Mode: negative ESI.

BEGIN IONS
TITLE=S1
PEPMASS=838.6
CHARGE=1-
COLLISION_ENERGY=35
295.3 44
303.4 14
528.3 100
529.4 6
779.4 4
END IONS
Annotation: Ion formula probably C46H81NO10P-. Retention 87.1 min.

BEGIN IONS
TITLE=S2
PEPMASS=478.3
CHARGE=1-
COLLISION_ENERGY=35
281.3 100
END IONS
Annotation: Ion formula probably C23H45NO7P-. This spectrum alone may not be enough to confirm it. Retention 88.6 min.

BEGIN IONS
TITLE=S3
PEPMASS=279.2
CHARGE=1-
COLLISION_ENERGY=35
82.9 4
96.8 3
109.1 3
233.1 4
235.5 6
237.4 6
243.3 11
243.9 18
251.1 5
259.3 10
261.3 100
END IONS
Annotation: Ion formula probably C18H31O2-. This spectrum alone may not be enough to confirm it. Retention 89.8 min.

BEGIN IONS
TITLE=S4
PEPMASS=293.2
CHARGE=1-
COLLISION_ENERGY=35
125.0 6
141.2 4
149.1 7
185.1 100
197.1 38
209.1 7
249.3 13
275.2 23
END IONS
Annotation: Ion formula probably C18H29O3-. This spectrum alone may not be enough to confirm it. Retention 91.4 min.

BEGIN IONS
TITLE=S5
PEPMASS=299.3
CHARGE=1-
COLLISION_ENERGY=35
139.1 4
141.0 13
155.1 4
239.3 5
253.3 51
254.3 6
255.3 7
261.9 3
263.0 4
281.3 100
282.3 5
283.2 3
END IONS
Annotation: Ion formula probably C18H35O3-. This spectrum alone may not be enough to confirm it. Retention 95.4 min.

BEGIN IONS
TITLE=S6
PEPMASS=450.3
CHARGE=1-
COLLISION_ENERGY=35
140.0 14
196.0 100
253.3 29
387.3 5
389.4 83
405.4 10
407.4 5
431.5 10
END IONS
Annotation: Ion formula probably C22H45NO6P-. This spectrum alone may not be enough to confirm it. Retention 97.4 min.

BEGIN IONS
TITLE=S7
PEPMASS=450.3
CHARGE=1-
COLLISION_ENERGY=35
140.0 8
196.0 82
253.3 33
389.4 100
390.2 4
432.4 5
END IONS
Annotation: Ion formula probably C22H45NO6P-. This spectrum alone may not be enough to confirm it. Retention 97.8 min.

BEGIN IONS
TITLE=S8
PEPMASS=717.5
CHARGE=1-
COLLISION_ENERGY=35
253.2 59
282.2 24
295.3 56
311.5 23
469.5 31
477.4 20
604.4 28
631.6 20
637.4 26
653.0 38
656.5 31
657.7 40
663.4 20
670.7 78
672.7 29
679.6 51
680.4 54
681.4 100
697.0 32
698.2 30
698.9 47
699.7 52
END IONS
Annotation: Ion formula probably C38H70O10P-. This spectrum alone may not be enough to confirm it. Retention 102.1 min.

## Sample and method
Listed for the study as a whole: food metagenome, blank sample
Instrument: LTQ-FT (Thermo Fisher Scientific)
Sample: food: Pork hum; organism: food metagenome
Project: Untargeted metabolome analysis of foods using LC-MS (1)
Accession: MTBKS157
